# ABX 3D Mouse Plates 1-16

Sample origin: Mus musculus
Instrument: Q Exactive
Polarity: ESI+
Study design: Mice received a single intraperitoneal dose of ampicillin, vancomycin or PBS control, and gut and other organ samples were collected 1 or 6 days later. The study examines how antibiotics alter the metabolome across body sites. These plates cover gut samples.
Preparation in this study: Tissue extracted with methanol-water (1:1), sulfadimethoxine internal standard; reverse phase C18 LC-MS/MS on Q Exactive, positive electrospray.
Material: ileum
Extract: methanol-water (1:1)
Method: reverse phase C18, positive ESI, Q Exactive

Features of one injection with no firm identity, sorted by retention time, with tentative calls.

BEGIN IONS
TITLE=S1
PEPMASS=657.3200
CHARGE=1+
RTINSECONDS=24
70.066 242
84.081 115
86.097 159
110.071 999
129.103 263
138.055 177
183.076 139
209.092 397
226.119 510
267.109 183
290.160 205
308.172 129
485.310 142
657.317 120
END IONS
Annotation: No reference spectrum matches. No confident formula. By mass alone: 138.055 C7H8NO2+, 110.071 C5H8N3+, 70.066 C4H8N+.

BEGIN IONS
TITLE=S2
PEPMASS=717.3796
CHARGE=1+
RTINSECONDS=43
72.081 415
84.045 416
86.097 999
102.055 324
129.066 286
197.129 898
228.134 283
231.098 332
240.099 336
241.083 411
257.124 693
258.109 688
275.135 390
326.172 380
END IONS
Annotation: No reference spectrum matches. No confident formula. By mass alone: 86.097 C5H12N+, 84.045 C4H6NO+, 72.081 C4H10N+.

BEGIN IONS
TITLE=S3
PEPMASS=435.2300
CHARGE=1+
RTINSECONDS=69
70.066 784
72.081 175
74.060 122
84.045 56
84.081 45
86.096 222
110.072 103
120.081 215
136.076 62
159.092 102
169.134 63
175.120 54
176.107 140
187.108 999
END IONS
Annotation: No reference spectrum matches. No confident formula. By mass alone: 120.081 C8H10N+, 86.096 C5H12N+, 70.066 C4H8N+.
